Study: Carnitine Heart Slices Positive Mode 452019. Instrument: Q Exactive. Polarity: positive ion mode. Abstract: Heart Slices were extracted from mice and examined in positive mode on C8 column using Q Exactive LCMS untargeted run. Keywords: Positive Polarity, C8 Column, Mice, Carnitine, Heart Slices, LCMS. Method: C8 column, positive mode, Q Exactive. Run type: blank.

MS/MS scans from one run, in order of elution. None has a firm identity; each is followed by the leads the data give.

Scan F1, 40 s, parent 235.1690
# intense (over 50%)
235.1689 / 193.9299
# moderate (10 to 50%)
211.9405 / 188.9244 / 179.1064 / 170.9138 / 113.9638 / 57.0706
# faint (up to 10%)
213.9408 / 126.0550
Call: Ion C15H23O2+, likely [M+H]+ of C15H22O2; structure open.

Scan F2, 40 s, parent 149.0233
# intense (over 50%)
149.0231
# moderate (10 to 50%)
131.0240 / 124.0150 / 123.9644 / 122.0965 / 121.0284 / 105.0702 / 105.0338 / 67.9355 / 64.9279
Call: Precursor loses CO to 121.0284, CO2 to 105.0338.

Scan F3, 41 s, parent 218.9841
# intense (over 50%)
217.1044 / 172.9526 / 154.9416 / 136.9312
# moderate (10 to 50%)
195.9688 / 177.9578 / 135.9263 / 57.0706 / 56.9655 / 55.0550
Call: Reads as inorganic or metal-containing ion. This scan alone may not settle the call. Estimated probability 0.78.

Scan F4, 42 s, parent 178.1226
# intense (over 50%)
178.1223 [precursor] / 149.0232 / 119.0493 [C8H7O+ (loss of C3H9N)] / 91.0546 [C7H7+ (loss of C4H9NO)] / 56.9655
# moderate (10 to 50%)
155.9745 / 135.9263 / 135.0443 / 97.9917 / 58.0658 [C3H8N+]
Call: Ion C11H16NO+, likely [M+H]+ of C11H15NO; structure open. Estimated probability 0.83.

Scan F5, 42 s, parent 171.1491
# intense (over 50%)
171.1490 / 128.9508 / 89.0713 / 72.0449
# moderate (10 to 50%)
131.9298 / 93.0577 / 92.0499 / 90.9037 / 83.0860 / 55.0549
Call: Ion formula probably C9H19N2O+.

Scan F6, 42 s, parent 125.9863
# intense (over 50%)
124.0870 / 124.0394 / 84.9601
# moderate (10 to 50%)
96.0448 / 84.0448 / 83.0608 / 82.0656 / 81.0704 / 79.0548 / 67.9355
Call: Unassigned.

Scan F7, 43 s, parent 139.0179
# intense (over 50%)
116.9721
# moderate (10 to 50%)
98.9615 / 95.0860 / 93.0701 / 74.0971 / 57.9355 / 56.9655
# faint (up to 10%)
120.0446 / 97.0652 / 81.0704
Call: Reads as inorganic or metal-containing ion. This scan alone may not settle the call. Estimated probability 0.78.

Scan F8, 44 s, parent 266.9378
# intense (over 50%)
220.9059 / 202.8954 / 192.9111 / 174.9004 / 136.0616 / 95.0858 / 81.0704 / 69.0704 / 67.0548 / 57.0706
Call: Reads as inorganic or metal-containing ion. This scan alone may not settle the call. Estimated probability 0.78.
